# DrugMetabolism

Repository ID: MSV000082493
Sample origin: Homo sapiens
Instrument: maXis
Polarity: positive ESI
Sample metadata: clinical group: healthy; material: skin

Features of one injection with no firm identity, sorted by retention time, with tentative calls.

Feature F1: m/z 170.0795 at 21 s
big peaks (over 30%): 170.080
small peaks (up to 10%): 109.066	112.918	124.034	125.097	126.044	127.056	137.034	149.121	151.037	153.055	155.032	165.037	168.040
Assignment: Tentative composition C8H12NO3+. A better scan would help confirm this.

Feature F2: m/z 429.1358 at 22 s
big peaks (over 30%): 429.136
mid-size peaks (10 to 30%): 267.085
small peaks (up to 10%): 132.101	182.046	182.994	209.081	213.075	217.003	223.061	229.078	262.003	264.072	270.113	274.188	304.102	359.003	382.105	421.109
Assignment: Losses from the precursor: C6H10O5 to 267.085. No confident formula. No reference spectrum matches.

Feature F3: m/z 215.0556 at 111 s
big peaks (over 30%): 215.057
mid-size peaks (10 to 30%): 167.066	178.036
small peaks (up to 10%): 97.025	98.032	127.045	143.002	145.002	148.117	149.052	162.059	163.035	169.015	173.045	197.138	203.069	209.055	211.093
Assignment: Losses from the precursor: C2H2O to 173.045, C2H6O to 169.015. No confident formula. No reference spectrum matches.
